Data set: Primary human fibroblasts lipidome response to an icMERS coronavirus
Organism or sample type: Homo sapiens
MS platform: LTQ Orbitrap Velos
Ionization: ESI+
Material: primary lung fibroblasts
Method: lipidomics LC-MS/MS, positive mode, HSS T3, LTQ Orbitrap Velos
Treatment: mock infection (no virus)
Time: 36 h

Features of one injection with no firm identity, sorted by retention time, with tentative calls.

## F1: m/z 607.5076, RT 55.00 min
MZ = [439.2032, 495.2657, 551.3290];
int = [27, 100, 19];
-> Ion formula probably C41H67O3+. Another ion of the same compound would help confirm this. Some main peaks are unassigned, so the spectrum may be mixed.

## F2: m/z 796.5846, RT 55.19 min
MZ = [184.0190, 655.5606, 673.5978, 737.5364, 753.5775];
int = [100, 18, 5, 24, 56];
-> Ion formula probably C45H83NO8P+. Some main peaks are unassigned, so the spectrum may be mixed.

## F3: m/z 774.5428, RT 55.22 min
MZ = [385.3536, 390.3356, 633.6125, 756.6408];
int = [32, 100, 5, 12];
label = ["", "C25H44NO2+", "", ""]
-> A weak lead: PE 40:6, C45H78NO8P, [M+H-H2O]+.

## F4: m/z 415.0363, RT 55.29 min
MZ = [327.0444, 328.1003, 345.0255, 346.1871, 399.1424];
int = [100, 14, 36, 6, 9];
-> Reads as inorganic or metal-containing ion. A better scan would help confirm this.

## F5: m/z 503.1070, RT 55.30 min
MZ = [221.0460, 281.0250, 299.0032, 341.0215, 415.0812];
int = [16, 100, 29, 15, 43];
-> Reads as siloxane background ion. A better scan would help confirm this.

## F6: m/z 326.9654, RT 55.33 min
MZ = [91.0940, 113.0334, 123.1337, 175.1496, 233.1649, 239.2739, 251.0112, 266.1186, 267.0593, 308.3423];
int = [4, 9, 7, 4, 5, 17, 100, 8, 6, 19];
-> Reads as inorganic or metal-containing ion. A better scan would help confirm this.

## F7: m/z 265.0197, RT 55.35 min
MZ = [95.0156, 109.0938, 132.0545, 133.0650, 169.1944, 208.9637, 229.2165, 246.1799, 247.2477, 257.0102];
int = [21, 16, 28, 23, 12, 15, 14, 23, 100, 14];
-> Reads as inorganic or metal-containing ion. A better scan would help confirm this.

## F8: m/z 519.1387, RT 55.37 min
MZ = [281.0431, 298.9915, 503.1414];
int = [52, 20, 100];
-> Reads as siloxane background ion. A better scan would help confirm this.

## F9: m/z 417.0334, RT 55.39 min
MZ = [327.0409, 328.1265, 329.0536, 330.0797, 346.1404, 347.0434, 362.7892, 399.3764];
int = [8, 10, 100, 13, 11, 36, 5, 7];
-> Reads as inorganic or metal-containing ion. A better scan would help confirm this.

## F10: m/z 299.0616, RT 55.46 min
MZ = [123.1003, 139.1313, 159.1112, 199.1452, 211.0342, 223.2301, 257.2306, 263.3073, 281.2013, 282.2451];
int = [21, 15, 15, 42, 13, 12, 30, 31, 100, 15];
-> Ion formula probably C12H16N2O3PS+. A better scan would help confirm this. Some main peaks are unassigned, so the spectrum may be mixed.

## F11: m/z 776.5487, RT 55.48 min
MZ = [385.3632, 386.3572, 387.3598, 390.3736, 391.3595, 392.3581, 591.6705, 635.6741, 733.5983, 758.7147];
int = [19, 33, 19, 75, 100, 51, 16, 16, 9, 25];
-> Ion formula probably C45H77NO7P+. The selected precursor is its M+2 isotope peak.

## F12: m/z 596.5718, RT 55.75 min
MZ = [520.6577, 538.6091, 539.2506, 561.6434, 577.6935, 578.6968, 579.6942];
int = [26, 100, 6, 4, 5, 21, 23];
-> Reads as inorganic or metal-containing ion.

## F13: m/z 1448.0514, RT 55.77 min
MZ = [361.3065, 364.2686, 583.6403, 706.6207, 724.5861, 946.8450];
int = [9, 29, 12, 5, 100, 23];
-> Ion formula probably C82H149N2O14P2+. Another ion of the same compound would help confirm this. Some main peaks are unassigned, so the spectrum may be mixed.

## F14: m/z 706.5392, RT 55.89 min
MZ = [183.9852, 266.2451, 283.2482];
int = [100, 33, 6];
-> Ion formula probably C38H77NO8P+. A better scan would help confirm this. Some main peaks are unassigned, so the spectrum may be mixed.

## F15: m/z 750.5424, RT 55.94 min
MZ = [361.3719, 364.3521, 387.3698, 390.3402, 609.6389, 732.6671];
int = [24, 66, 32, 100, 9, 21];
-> Composition C43H77NO7P+; not identified further. A better scan would help confirm this.

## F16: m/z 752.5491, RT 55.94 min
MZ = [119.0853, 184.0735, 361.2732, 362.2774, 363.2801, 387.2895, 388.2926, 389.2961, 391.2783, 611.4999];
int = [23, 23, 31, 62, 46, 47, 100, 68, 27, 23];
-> Ion formula probably C43H77NO7P+. The selected precursor is its M+2 isotope peak.

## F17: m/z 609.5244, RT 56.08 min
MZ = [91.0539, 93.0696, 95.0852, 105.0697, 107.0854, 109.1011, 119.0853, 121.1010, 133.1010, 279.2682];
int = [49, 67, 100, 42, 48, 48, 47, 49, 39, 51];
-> Tentative formulas, best first: C41H69O3+ 0.86. If right, neutral C41H68O3, [M+H]+. Assuming C41H69O3+: fragments: 279.2682 C19H35O+, 133.1010 C10H13+, 121.1010 C9H13+, 119.0853 C9H11+, 109.1011 C8H13+, 107.0854 C8H11+, 105.0697 C8H9+, 95.0852 C7H11+, 93.0696 C7H9+, 91.0539 C7H7+.

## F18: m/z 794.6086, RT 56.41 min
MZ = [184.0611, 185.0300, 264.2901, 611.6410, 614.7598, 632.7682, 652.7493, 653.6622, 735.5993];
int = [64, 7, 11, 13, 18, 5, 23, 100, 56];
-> Composition C46H85NO7P+; not identified further. A better scan would help confirm this. Some main peaks are unassigned, so the spectrum may be mixed.

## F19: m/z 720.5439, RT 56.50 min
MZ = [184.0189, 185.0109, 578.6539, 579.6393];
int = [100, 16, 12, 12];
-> Ion formula probably C39H77NO8P+. The selected precursor is its M+2 isotope peak.

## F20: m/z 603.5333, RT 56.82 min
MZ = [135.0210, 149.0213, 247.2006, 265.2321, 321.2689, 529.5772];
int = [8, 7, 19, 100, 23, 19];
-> Composition C39H71O4+; not identified further. A better scan would help confirm this. Some main peaks are unassigned, so the spectrum may be mixed.

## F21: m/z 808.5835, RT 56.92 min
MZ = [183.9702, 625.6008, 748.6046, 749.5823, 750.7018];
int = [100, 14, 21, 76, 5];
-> Ion formula probably C46H83NO8P+.

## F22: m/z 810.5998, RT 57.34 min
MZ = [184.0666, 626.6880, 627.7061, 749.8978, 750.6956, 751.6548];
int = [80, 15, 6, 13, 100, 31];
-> Ion formula probably C46H85NO8P+. A better scan would help confirm this. Some main peaks are unassigned, so the spectrum may be mixed.

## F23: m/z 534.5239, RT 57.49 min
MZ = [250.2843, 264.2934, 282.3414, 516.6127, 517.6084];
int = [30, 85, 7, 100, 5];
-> Composition C35H68NO2+; not identified further. A better scan would help confirm this. Some main peaks are unassigned, so the spectrum may be mixed.

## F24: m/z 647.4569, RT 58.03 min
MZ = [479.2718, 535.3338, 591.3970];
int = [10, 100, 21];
label = ["C30H40O3P+", "C34H48O3P+", "C38H56O3P+ (loss of C4H8)"]
-> [M+H]+ of C42H63O3P; probably Irgafos 168, CC(C)(C)c1ccc(OP(Oc2ccc(C(C)(C)C)cc2C(C)(C)C)Oc2ccc(C(C)(C)C)cc2C(C)(C)C)c(C(C)(C)C)c1 or a near isomer. Likely class: Benzene and substituted derivatives.
Chance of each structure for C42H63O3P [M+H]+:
- Irgafos 168, CC(C)(C)c1ccc(OP(Oc2ccc(C(C)(C)C)cc2C(C)(C)C)Oc2ccc(C(C)(C)C)cc2C(C)(C)C)c(C(C)(C)C)c1 41%
- something else 59%

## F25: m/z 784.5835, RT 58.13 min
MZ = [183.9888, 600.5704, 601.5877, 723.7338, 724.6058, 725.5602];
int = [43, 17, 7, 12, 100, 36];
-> Ion formula probably C44H83NO8P+.

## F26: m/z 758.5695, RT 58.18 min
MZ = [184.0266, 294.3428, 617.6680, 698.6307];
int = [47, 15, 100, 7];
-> Ion formula probably C42H81NO8P+. A better scan would help confirm this. Some main peaks are unassigned, so the spectrum may be mixed.

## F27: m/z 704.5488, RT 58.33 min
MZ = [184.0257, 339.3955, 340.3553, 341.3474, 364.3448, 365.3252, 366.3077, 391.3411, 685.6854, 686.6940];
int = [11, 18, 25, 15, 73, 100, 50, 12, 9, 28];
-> Ion formula probably C39H77NO7P+. The selected precursor is its M+2 isotope peak.

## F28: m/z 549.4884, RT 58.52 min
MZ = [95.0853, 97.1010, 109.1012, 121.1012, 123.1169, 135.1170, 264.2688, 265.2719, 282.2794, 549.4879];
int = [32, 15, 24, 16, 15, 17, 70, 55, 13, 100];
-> Ion formula probably C35H65O4+. A better scan would help confirm this.

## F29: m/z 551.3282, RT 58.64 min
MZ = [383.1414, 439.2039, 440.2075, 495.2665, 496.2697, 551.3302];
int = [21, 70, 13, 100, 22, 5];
label = ["C22H24O4P+", "C26H32O4P+", "", "C30H40O4P+ (loss of C4H8)", "", "C34H48O4P+ precursor"]
-> Likely formula C34H47O4P ([M+H]+, ion C34H48O4P+).
Chance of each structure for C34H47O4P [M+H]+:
- bis(2,4-ditert-butylphenyl) phenyl phosphate, CC(C)(C)c1ccc(OP(=O)(Oc2ccccc2)Oc2ccc(C(C)(C)C)cc2C(C)(C)C)c(C(C)(C)C)c1 19%
- CC(C)(C)c1ccc(OP(=O)(Oc2ccc(C(C)(C)C)cc2)Oc2ccc(C(C)(C)C)cc2C(C)(C)C)cc1 (in silico) 3%
- something else 78%

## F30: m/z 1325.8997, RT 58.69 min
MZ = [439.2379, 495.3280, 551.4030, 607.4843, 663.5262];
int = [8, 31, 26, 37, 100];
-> Ion formula probably C84H127O8P2+. Another ion of the same compound would help confirm this. Some main peaks are unassigned, so the spectrum may be mixed.

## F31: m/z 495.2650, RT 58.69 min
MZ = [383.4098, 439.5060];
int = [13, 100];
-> Composition C30H40O4P+; not identified further. A better scan would help confirm this. Some main peaks are unassigned, so the spectrum may be mixed.

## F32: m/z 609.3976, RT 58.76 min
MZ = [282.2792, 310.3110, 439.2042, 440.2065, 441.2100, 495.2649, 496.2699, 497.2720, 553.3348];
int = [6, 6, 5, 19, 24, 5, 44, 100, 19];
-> Ion formula probably C38H56O4P+. The selected precursor is its M+2 isotope peak.

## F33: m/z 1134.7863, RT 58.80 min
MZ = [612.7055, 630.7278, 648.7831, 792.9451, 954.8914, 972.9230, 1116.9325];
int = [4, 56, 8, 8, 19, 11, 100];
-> Ion formula probably C60H112NO18+. A better scan would help confirm this. Some main peaks are unassigned, so the spectrum may be mixed.

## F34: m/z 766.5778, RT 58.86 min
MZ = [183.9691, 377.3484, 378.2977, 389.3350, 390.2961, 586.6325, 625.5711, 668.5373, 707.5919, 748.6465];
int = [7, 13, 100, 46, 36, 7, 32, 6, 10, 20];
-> Composition C44H81NO7P+; not identified further. A better scan would help confirm this.
